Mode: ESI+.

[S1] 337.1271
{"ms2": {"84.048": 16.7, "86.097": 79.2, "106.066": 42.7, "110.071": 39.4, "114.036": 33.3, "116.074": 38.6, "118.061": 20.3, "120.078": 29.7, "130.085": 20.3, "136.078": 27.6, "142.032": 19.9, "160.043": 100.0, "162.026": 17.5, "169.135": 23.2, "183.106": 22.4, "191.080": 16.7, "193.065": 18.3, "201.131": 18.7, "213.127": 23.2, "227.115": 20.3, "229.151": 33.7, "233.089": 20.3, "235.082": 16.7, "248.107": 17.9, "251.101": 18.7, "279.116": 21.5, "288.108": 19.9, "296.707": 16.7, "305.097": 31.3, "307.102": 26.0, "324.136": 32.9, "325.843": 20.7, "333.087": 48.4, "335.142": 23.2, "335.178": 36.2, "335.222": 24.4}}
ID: Small ions: 169.135 C9H17N2O+, 86.097 C5H12N+. It comes off at 3.6 min.

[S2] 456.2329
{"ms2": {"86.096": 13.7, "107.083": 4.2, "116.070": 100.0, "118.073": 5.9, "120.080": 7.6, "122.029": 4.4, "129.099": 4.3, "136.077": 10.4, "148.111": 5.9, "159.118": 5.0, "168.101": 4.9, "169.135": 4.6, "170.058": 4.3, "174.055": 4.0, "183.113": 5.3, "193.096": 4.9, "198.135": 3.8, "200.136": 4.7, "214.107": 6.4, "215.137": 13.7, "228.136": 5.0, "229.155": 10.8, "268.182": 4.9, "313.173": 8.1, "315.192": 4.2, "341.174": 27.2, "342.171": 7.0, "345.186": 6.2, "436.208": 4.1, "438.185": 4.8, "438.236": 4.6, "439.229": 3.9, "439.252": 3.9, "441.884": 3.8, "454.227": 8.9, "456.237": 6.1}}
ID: Small ions: 116.070 C5H10NO2+, 86.096 C5H12N+. It comes off at 3.6 min.

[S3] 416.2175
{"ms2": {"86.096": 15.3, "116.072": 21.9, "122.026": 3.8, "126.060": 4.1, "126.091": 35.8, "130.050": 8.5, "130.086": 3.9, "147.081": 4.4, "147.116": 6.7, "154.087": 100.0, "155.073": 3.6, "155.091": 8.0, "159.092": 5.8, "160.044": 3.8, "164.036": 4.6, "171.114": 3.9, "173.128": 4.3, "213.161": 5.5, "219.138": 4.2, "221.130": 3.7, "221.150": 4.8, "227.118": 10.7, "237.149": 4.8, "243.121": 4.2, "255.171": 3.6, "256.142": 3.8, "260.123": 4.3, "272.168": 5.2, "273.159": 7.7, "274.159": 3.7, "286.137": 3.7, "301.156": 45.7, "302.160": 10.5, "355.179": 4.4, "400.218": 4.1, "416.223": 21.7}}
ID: Likely formula C22H29N3O5 ([M+H]+, ion C22H30N3O5+). A better scan would help confirm this. (p = 0.89). It comes off at 3.6 min.
Chance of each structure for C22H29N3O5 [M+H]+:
- CCC(=O)N1CCCC1C(=O)NC(Cc1ccccc1)C(=O)N1CCCC1C(=O)O (in silico), p=10%
- other, p=90%

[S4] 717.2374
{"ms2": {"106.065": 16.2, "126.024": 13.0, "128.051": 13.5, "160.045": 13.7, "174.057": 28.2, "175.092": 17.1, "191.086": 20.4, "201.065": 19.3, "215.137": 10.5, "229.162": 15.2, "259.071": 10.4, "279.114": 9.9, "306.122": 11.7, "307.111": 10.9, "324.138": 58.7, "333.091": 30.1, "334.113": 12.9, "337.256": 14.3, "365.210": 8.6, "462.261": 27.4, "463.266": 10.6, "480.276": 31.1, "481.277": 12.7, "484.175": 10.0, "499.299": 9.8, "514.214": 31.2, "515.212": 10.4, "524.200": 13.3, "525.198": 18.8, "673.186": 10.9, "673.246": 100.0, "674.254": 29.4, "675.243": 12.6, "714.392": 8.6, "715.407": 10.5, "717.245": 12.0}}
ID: Neutral losses: CO2 to 673.246. Small ions: 106.065 C7H8N+. It comes off at 3.7 min.

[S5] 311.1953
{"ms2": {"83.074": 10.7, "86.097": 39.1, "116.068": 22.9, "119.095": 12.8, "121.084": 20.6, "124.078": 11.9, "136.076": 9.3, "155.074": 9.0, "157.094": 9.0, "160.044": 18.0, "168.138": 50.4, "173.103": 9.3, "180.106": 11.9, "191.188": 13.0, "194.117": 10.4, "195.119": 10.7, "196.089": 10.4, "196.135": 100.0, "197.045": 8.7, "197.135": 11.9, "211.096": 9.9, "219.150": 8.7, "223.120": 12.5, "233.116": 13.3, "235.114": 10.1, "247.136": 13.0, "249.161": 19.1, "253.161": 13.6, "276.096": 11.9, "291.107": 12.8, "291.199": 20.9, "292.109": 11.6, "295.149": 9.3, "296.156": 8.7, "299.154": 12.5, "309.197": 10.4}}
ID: Tentative composition C16H27N2O4+. A better scan would help confirm this. (p = 0.73). It comes off at 3.7 min.

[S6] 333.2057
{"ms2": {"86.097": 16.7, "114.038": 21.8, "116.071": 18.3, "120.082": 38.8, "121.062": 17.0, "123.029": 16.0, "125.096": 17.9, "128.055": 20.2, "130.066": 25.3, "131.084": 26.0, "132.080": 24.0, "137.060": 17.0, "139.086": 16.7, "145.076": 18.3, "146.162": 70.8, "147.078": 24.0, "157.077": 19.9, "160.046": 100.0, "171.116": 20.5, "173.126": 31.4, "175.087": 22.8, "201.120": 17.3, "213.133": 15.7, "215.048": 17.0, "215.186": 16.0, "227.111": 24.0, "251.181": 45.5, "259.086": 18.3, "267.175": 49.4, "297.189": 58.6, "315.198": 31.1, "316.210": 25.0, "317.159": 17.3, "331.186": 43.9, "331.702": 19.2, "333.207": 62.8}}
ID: Small ions: 116.071 C5H10NO2+, 86.097 C5H12N+. It comes off at 3.7 min.

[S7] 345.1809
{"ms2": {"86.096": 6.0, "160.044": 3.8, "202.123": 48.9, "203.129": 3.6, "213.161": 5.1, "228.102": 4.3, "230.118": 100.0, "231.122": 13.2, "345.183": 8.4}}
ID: Likely formula C19H24N2O4 ([M+H]+, ion C19H25N2O4+). (p = 0.72). It comes off at 3.7 min.
Chance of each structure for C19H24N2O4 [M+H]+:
- CC(C)C(NC(=O)C=Cc1ccccc1)C(=O)N1CCCC1C(=O)O, p=16%
- O=C(O)C1CCCN1C(=O)C1CCCN1C(=O)CCc1ccccc1 (in silico), p=7%
- other, p=77%

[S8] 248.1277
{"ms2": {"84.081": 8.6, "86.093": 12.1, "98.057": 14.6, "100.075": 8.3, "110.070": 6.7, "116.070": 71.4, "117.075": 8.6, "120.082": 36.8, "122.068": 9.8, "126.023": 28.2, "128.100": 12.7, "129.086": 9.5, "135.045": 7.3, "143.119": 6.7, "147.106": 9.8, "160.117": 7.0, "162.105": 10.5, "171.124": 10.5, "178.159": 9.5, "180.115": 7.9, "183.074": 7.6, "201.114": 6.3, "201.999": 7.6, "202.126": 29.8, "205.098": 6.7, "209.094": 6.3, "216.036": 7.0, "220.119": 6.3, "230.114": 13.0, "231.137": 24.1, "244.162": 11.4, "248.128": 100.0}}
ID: Tentative composition C14H18NO3+. It comes off at 3.8 min.

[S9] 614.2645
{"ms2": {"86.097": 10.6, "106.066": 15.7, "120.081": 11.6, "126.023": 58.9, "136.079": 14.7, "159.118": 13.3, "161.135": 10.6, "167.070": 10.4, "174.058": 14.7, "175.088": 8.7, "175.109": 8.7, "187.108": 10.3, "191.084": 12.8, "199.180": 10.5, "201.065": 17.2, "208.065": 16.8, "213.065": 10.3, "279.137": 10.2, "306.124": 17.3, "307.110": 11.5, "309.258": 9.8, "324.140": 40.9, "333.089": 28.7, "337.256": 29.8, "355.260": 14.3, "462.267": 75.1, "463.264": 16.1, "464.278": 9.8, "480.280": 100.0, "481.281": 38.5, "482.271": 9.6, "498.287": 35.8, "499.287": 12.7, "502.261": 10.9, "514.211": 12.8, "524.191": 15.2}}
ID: Tentative composition C26H48NO11S2+. This ion alone may not settle the call. (p = 0.75). It comes off at 3.8 min.

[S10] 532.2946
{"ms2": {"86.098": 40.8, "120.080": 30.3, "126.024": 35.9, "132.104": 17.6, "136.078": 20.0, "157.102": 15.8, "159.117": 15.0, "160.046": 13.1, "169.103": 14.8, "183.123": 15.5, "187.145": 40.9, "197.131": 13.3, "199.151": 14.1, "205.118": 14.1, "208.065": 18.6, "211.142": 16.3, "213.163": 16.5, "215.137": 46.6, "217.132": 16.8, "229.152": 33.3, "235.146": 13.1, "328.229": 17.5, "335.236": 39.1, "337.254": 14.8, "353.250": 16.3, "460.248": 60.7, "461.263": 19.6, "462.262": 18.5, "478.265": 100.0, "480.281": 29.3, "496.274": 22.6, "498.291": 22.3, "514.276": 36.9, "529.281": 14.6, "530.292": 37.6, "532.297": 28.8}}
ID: Neutral losses: 2 H2O to 496.274, 3 H2O to 478.265. Tentative composition C26H46NO8S+. (p = 0.62). It comes off at 3.8 min.
Chance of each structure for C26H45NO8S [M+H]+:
- CCC12CCC(O)CC1C(O)C(O)C1C3CCC(C(C)CCC(=O)NCCS(=O)(=O)O)C3C(O)CC12, p=15%
- CC(CCC(=O)NCCS(=O)(=O)O)C1CCC2C3C(O)CC4C(O)C(O)CCC4(C)C3CC(O)C12C, p=10%
- CC(CCC(=O)NCCS(=O)(=O)O)C1CCC2(O)C3C(O)CC4CC(O)CC(O)C4(C)C3CCC12C, p=7%
- CC(CCC(=O)NCCS(=O)(=O)O)C1CCC2C3C(O)C(O)C4CC(O)CCC4(C)C3CC(O)C12C (in silico), p=3%
- other, p=65%

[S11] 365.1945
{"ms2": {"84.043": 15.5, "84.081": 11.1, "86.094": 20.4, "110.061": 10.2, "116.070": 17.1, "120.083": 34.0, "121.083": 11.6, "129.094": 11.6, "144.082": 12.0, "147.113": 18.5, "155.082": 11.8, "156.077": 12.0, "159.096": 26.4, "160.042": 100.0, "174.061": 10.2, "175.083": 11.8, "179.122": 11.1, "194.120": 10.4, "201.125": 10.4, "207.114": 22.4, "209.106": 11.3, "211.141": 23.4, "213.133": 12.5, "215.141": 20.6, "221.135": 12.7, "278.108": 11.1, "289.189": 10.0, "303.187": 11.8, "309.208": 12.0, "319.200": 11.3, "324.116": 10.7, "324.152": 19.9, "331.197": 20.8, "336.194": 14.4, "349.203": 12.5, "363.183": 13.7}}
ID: Small ions: 116.070 C5H10NO2+, 84.081 C5H10N+. It comes off at 3.9 min.

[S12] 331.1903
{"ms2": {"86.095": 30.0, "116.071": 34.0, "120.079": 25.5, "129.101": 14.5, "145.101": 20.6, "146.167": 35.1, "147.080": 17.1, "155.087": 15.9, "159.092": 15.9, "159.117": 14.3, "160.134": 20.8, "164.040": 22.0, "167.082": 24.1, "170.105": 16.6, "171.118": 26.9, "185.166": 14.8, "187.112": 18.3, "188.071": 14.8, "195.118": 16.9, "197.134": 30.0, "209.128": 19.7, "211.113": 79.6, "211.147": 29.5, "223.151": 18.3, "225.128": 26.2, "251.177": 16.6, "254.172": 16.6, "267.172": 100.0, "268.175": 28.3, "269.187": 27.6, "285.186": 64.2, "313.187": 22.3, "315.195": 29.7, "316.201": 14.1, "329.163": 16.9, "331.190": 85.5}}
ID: Neutral losses: CH2O2 to 285.186, CH2O2 + H2O to 267.172. Small ions: 116.071 C5H10NO2+, 86.095 C5H12N+. It comes off at 3.9 min.

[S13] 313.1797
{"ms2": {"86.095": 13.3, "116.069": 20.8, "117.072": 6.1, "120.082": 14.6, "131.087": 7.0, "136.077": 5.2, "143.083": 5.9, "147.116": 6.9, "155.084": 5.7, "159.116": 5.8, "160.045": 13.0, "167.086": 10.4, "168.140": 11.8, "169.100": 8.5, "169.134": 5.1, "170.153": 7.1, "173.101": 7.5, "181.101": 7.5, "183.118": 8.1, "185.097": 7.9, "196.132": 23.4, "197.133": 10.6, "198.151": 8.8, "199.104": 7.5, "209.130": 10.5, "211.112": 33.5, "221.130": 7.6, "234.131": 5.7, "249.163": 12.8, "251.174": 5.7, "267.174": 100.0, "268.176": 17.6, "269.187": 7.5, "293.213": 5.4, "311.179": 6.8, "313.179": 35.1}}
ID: Neutral losses: CH2O2 to 267.174, CH2O2 + H2O to 249.163. Small ions: 86.095 C5H12N+. It comes off at 3.9 min.

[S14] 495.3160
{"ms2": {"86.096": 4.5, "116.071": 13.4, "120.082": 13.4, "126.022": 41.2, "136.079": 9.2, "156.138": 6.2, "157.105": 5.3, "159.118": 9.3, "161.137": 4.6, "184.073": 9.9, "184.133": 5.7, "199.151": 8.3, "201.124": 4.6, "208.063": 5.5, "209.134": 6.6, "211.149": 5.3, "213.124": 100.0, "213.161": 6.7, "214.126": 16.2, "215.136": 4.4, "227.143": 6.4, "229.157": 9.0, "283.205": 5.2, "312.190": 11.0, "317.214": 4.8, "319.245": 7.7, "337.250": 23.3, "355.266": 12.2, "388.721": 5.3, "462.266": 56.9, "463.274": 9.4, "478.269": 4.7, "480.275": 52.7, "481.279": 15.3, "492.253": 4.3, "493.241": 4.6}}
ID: Tentative composition C25H43N4O6+. (p = 0.62). It comes off at 3.9 min.

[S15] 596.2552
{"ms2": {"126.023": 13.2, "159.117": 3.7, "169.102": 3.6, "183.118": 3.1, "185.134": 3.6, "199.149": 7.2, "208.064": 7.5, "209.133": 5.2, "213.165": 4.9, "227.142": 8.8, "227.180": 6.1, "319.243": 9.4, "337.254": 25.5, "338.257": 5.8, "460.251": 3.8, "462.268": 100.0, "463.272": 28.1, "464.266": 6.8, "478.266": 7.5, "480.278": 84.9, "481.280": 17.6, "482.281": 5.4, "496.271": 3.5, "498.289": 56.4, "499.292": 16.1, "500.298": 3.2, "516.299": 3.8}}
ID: Tentatively 3-Sulfocholyltaurine, CC(CCC(=O)NCCS(=O)(=O)O)C1CCC2C3C(O)CC4CC(OS(=O)(=O)O)CCC4(C)C3CC(O)C12C or a related isomer (C26H45NO10S2, [M+H]+). Likely class: Steroids and steroid derivatives. (p = 0.52). It comes off at 3.9 min.
Chance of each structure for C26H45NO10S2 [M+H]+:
- 3-Sulfocholyltaurine, CC(CCC(=O)NCCS(=O)(=O)O)C1CCC2C3C(O)CC4CC(OS(=O)(=O)O)CCC4(C)C3CC(O)C12C, p=32%
- CC(CCC(=O)NCCS(=O)(=O)O)C1CCC2C3C(OS(=O)(=O)O)CC4CC(O)CCC4(C)C3CC(O)C12C, p=7%
- CC(CCC(=O)NCCS(=O)(=O)O)C1CCC2C3C(OS(=O)(=O)O)C(O)C4CC(O)CCC4(C)C3CCC12C, p=3%
- other, p=58%

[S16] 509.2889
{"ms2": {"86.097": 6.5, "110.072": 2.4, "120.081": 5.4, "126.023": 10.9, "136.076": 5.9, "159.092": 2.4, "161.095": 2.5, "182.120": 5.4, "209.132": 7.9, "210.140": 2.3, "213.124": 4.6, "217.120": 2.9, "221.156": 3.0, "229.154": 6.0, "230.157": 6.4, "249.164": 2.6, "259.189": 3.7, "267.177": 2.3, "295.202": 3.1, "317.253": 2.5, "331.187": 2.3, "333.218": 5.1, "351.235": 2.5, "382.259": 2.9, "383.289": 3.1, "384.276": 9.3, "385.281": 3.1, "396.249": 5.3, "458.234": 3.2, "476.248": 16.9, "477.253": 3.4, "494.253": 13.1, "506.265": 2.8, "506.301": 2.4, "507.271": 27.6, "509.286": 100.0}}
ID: Likely formula C23H44N2O8S ([M+H]+, ion C23H45N2O8S+). A better scan would help confirm this. (p = 0.84). It comes off at 4.0 min.
Chance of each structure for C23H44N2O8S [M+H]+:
- C[N+](C)(C)CC(CC(=O)[O-])OC(=O)CCCCCCCCCCCCC(=O)NCCS(=O)(=O)O (in silico), p=17%
- other, p=83%

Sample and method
Organism or sample type: Mus musculus
MS platform: maXis
Method: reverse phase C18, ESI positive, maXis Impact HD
Health: NASH, obesity, HCC,CD8KO, ABX
Treatment: high-fat diet
Genotype: Cd8a knockout
Extract: ethanol-water (9:1)
Strain: C57Bl/6
Material: feces
Antibiotics: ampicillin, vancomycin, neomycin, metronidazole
Time: 11 months
Project: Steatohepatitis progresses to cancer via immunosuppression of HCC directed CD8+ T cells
